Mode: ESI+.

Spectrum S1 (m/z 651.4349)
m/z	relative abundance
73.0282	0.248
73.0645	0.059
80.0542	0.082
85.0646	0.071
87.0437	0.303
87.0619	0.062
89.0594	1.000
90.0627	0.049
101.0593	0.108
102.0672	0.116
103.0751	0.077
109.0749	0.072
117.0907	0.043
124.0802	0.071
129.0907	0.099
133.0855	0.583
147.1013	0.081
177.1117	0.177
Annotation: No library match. No confident formula. By mass alone: 147.1013 C7H15O3+, 129.0907 C7H13O2+, 103.0751 C5H11O2+, 101.0593 C5H9O2+, 89.0594 C4H9O2+, 87.0437 C4H7O2+, 85.0646 C5H9O+, 73.0645 C4H9O+, 73.0282 C3H5O2+. Elutes at 1208 s.

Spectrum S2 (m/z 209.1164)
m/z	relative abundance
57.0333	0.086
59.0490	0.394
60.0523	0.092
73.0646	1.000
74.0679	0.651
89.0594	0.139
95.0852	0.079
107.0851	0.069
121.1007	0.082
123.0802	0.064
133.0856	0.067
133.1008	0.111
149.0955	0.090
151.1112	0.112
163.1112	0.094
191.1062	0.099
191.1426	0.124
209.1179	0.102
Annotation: Likely formula C12H16O3 ([M+H]+, ion C12H17O3+). Estimated probability 0.86. Elutes at 1215 s.
Assigned peaks: 57.0333 C3H5O+ | 59.0490 C3H7O+ | 73.0646 C4H9O+ | 95.0852 C7H11+ | 107.0851 C8H11+ | 121.1007 C9H13+ | 123.0802 C8H11O+ | 149.0955 C10H13O+ | 151.1112 C10H15O+ | 163.1112 C11H15O+ | 191.1062 C12H15O2+ | 209.1179 C12H17O3+ precursor

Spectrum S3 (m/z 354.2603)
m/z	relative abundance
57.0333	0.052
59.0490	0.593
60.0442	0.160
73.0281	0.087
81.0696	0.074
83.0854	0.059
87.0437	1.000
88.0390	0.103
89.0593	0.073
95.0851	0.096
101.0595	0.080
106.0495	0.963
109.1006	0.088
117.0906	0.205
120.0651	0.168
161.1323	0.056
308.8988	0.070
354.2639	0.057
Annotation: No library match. Tentative formulas, best first: C18H37NNaO4+, score 0.19. By mass alone: 120.0651 C4H10NO3+, 117.0906 C6H13O2+, 109.1006 C8H13+, 106.0495 C3H8NO3+, 101.0595 C5H9O2+, 95.0851 C7H11+, 89.0593 C4H9O2+, 88.0390 C3H6NO2+, 87.0437 C4H7O2+, 83.0854 C6H11+, 81.0696 C6H9+, 73.0281 C3H5O2+, 60.0442 C2H6NO+, 59.0490 C3H7O+, 57.0333 C3H5O+. Elutes at 1215 s.

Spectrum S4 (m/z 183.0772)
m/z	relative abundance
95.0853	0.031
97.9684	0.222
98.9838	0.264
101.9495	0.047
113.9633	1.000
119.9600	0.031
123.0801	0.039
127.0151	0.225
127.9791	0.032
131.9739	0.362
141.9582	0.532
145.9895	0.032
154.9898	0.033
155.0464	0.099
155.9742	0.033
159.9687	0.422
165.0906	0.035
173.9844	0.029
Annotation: Best ion formula, uncertain: C6H16O4P+. Much of the strong signal is not assigned to this ion. Elutes at 1212 s.

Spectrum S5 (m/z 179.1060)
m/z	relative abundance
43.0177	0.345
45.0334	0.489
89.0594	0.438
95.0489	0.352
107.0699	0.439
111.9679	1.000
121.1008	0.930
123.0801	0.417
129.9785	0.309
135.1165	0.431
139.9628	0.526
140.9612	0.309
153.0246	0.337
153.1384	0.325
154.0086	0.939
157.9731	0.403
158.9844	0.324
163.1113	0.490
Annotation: Likely formula C11H14O2 ([M+H]+, ion C11H15O2+). Much of the strong signal is not assigned to this ion. Elutes at 1208 s.

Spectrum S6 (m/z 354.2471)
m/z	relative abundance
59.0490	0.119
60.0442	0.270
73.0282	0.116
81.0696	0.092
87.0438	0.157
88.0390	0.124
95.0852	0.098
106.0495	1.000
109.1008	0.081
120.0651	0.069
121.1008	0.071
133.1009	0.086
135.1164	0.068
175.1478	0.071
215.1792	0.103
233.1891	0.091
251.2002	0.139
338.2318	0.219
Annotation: Best ion formula, uncertain: C16H36NO7+. A better scan would help confirm this. Estimated probability 0.81. Elutes at 1207 s.
Assigned peaks: 59.0490 C3H7O+ | 73.0282 C3H5O2+ | 81.0696 C6H9+ | 87.0438 C4H7O2+ | 95.0852 C7H11+ | 109.1008 C8H13+ | 121.1008 C9H13+ | 135.1164 C10H15+ | 175.1478 C13H19+

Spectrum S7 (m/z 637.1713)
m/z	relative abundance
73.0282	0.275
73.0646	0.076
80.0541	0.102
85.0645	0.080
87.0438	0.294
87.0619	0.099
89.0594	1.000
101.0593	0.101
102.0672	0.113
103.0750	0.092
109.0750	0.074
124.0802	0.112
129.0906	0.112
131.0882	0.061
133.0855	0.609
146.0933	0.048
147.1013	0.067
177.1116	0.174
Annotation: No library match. Tentative formulas, best first: C27H34NaO16+, score 0.50. The first would be C27H34O16 as [M+Na]+. Assuming C27H34NaO16+: main product ions: 177.1116 C8H17O4+, 147.1013 C7H15O3+, 129.0906 C7H13O2+, 103.0750 C5H11O2+, 101.0593 C5H9O2+, 89.0594 C4H9O2+, 87.0438 C4H7O2+, 85.0645 C5H9O+, 73.0646 C4H9O+, 73.0282 C3H5O2+. Elutes at 1217 s.

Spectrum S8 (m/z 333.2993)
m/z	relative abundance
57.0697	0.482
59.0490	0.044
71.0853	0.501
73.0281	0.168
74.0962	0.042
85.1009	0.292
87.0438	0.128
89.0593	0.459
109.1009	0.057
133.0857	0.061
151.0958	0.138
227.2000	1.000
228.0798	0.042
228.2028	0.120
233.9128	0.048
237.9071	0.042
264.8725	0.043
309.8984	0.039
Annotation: The ion is C19H41O4+. Class: Organooxygen compounds. Estimated probability 0.98. Elutes at 1216 s.
Assigned peaks: 57.0697 C4H9+ | 59.0490 C3H7O+ | 71.0853 C5H11+ | 73.0281 C3H5O2+ | 85.1009 C6H13+ | 87.0438 C4H7O2+ | 109.1009 C8H13+ | 151.0958 C6H15O4+

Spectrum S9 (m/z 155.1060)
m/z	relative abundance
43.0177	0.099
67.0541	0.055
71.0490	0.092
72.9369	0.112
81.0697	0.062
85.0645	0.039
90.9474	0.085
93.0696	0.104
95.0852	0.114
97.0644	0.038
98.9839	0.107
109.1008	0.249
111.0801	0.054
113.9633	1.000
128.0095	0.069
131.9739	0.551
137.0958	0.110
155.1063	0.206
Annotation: Likely formula C9H14O2 ([M+H]+, ion C9H15O2+). Much of the strong signal is not assigned to this ion. Elutes at 1213 s.

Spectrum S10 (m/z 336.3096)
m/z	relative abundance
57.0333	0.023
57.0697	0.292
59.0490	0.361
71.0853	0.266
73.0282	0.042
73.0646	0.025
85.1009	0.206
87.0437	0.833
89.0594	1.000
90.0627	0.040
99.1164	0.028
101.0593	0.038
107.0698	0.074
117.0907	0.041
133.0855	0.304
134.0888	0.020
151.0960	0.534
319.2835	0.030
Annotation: Tentatively Triethylene Glycol Monododecyl Ether, CCCCCCCCCCCCOCCOCCOCCO or a related isomer (C18H38O4, [M+NH4]+). Class: Organooxygen compounds. Estimated probability 0.50. Elutes at 1213 s.
Assigned peaks: 57.0697 C4H9+ | 59.0490 C3H7O+ | 71.0853 C5H11+ | 73.0282 C3H5O2+ | 85.1009 C6H13+ | 87.0437 C4H7O2+ | 107.0698 C4H11O3+ | 117.0907 C6H13O2+ | 151.0960 C6H15O4+
Structure candidates for C18H38O4 [M+NH4]+, most likely first: 50% Triethylene Glycol Monododecyl Ether, CCCCCCCCCCCCOCCOCCOCCO | 50% none of these

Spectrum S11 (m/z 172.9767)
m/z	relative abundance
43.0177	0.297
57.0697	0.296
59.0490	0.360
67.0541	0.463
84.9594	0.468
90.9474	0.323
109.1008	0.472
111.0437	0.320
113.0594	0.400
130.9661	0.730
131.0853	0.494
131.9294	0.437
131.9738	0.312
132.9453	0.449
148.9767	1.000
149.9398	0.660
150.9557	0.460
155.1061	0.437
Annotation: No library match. No confident formula. Mass differences fit C2H2O to 130.9661. Elutes at 1216 s.

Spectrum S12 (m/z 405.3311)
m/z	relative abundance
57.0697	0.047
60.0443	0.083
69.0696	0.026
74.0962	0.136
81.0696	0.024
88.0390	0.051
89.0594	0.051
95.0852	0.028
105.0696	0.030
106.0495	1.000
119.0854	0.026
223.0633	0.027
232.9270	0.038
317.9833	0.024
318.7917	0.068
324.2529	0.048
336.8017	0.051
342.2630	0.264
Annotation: Likely formula C21H41NO5 ([M+NH4]+, ion C21H45N2O5+). Estimated probability 0.74. Elutes at 1213 s.
Assigned peaks: 57.0697 C4H9+ | 60.0443 C2H6NO+ | 74.0962 C4H12N+ | 88.0390 C3H6NO2+ | 106.0495 C3H8NO3+ | 324.2529 C19H34NO3+ | 342.2630 C19H36NO4+
Structure candidates for C21H41NO5 [M+NH4]+, most likely first: 22% CCCCCCCCCCCCCCCC(O)CC(=O)NC(CO)C(=O)O (in silico) | 78% none of these

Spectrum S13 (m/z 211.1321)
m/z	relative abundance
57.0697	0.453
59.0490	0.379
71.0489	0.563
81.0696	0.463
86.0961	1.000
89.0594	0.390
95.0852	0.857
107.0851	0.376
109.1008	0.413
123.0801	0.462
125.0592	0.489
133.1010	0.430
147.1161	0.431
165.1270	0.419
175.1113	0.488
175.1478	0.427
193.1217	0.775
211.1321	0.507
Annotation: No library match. No confident formula. Mass differences fit H2O to 193.1217, 2 H2O to 175.1113, CH2O2 to 165.1270, CH2O2 + H2O to 147.1161. By mass alone: 165.1270 C11H17O+, 147.1161 C11H15+, 125.0592 C7H9O2+, 123.0801 C8H11O+, 109.1008 C8H13+, 107.0851 C8H11+, 95.0852 C7H11+, 89.0594 C4H9O2+, 86.0961 C5H12N+, 81.0696 C6H9+, 71.0489 C4H7O+, 59.0490 C3H7O+, 57.0697 C4H9+. Elutes at 1210 s.

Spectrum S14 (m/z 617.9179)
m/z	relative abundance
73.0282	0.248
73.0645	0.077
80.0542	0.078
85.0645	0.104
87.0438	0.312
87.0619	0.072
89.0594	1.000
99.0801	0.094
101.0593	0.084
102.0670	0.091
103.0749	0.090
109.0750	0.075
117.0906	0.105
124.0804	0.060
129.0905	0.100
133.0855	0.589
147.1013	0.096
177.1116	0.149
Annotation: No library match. No confident formula. By mass alone: 147.1013 C7H15O3+, 129.0905 C7H13O2+, 117.0906 C6H13O2+, 103.0749 C5H11O2+, 101.0593 C5H9O2+, 99.0801 C6H11O+, 89.0594 C4H9O2+, 87.0438 C4H7O2+, 85.0645 C5H9O+, 73.0645 C4H9O+, 73.0282 C3H5O2+. Elutes at 1210 s.

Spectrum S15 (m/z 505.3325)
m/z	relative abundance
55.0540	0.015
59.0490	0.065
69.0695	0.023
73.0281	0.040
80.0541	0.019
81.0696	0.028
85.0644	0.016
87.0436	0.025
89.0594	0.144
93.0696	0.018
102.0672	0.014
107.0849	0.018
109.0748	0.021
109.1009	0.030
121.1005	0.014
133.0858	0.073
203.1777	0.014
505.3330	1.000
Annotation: Best ion formula, uncertain: C24H50NaO9+. This ion alone may not settle the call. Estimated probability 0.58. Elutes at 1209 s.
Assigned peaks: 55.0540 C4H7+ | 59.0490 C3H7O+ | 69.0695 C5H9+ | 73.0281 C3H5O2+ | 81.0696 C6H9+ | 85.0644 C5H9O+ | 87.0436 C4H7O2+ | 89.0594 C4H9O2+ | 93.0696 C7H9+ | 107.0849 C8H11+ | 109.1009 C8H13+ | 121.1005 C9H13+ | 505.3330 C24H50NaO9+ precursor

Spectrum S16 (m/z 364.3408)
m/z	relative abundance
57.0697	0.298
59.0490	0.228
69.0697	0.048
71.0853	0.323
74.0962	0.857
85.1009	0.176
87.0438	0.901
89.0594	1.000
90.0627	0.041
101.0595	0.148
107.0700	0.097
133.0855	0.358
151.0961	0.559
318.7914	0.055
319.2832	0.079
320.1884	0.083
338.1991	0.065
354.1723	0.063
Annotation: Best ion formula, uncertain: C20H46NO4+. Estimated probability 0.83. Elutes at 1210 s.
Assigned peaks: 57.0697 C4H9+ | 59.0490 C3H7O+ | 69.0697 C5H9+ | 71.0853 C5H11+ | 85.1009 C6H13+ | 87.0438 C4H7O2+ | 101.0595 C5H9O2+ | 107.0700 C4H11O3+ | 151.0961 C6H15O4+ | 319.2832 C18H39O4+

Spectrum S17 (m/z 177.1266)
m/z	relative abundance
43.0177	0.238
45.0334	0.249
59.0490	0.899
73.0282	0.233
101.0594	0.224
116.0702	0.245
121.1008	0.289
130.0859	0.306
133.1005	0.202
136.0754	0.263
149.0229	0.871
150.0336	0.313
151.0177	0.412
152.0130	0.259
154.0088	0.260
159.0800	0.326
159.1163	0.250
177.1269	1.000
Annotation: Likely formula C12H16O ([M+H]+, ion C12H17O+). Elutes at 1209 s.

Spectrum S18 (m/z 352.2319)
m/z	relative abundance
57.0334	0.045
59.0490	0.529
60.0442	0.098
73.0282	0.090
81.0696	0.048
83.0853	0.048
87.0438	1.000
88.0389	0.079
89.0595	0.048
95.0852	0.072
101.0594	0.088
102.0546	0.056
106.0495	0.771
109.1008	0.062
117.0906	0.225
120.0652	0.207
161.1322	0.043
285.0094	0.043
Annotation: Best ion formula, uncertain: C16H34NO7+. Estimated probability 0.50. Elutes at 1208 s.
Assigned peaks: 57.0334 C3H5O+ | 59.0490 C3H7O+ | 60.0442 C2H6NO+ | 73.0282 C3H5O2+ | 81.0696 C6H9+ | 83.0853 C6H11+ | 87.0438 C4H7O2+ | 88.0389 C3H6NO2+ | 89.0595 C4H9O2+ | 95.0852 C7H11+ | 101.0594 C5H9O2+ | 102.0546 C4H8NO2+ | 106.0495 C3H8NO3+ | 109.1008 C8H13+ | 117.0906 C6H13O2+ | 120.0652 C4H10NO3+ | 161.1322 C12H17+

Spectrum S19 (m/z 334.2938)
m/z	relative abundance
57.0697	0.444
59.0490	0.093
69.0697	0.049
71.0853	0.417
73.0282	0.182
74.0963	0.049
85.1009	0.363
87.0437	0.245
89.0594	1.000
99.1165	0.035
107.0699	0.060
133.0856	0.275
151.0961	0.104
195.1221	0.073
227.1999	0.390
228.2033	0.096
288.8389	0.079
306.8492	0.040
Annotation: Best ion formula, uncertain: C18H40NO4+. Estimated probability 0.59. Elutes at 1214 s.
Assigned peaks: 57.0697 C4H9+ | 59.0490 C3H7O+ | 69.0697 C5H9+ | 71.0853 C5H11+ | 73.0282 C3H5O2+ | 85.1009 C6H13+ | 87.0437 C4H7O2+ | 107.0699 C4H11O3+ | 151.0961 C6H15O4+
Structure candidates for C18H36O4 [M+NH4]+, most likely first: 25% 2-[2-(2-dodec-1-enoxyethoxy)ethoxy]ethanol, CCCCCCCCCCC=COCCOCCOCCO | 75% none of these

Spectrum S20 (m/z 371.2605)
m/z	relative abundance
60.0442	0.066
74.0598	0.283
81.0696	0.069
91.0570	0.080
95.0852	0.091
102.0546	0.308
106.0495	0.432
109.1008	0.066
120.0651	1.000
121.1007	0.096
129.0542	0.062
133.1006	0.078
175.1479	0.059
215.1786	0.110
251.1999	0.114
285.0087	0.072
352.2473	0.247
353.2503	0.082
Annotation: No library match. No confident formula. By mass alone: 129.0542 C6H9O3+, 121.1007 C9H13+, 120.0651 C4H10NO3+, 109.1008 C8H13+, 106.0495 C3H8NO3+, 102.0546 C4H8NO2+, 95.0852 C7H11+, 81.0696 C6H9+, 74.0598 C3H8NO+, 60.0442 C2H6NO+. Elutes at 1218 s.

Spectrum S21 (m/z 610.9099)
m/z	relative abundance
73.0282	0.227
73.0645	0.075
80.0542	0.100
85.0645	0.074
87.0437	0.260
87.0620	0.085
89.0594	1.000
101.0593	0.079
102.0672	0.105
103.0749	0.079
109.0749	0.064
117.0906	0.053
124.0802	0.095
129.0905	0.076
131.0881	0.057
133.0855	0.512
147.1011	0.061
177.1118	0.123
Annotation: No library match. No confident formula. By mass alone: 147.1011 C7H15O3+, 129.0905 C7H13O2+, 117.0906 C6H13O2+, 103.0749 C5H11O2+, 101.0593 C5H9O2+, 89.0594 C4H9O2+, 87.0437 C4H7O2+, 85.0645 C5H9O+, 73.0645 C4H9O+, 73.0282 C3H5O2+. Elutes at 1209 s.

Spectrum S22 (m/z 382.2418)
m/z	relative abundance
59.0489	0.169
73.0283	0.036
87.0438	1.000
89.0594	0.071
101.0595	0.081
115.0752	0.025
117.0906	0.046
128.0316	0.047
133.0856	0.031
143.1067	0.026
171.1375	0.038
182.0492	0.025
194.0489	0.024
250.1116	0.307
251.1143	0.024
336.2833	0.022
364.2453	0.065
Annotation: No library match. No confident formula. By mass alone: 101.0595 C5H9O2+, 89.0594 C4H9O2+, 87.0438 C4H7O2+, 59.0489 C3H7O+. Elutes at 1208 s.

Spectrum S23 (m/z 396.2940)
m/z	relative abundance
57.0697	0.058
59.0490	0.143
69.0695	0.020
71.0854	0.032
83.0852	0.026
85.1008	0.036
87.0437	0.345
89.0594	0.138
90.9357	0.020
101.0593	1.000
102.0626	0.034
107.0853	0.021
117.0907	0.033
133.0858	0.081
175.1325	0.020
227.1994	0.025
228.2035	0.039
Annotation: Likely formula C19H38O7 ([M+NH4]+, ion C19H42NO7+). Estimated probability 0.85. Elutes at 1210 s.
Assigned peaks: 57.0697 C4H9+ | 59.0490 C3H7O+ | 87.0437 C4H7O2+ | 89.0594 C4H9O2+ | 101.0593 C5H9O2+

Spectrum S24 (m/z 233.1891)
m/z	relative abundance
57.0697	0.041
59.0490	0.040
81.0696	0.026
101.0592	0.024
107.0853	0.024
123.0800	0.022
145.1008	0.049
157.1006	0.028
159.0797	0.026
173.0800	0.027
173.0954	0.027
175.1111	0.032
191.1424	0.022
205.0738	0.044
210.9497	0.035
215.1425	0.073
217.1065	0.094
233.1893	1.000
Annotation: Best ion formula, uncertain: C16H25O+. A better scan would help confirm this. Estimated probability 0.86. Elutes at 1217 s.
Assigned peaks: 57.0697 C4H9+ | 59.0490 C3H7O+ | 81.0696 C6H9+ | 107.0853 C8H11+ | 123.0800 C8H11O+ | 145.1008 C11H13+ | 175.1111 C12H15O+ | 191.1424 C13H19O+ | 233.1893 C16H25O+ precursor

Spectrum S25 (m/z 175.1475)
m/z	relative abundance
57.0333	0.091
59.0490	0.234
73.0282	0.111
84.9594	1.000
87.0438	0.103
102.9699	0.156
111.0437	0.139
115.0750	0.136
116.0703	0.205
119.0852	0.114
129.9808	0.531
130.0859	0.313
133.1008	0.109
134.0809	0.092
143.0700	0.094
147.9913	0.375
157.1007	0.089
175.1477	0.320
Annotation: Best ion formula, uncertain: C13H19+. The call may need more than this one scan. Much of the strong signal is not assigned to this ion. Elutes at 1215 s.

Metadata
Source: Archangium primigenium
MS platform: Orbitrap Fusion
Method: Orbitrap Fusion
Dataset: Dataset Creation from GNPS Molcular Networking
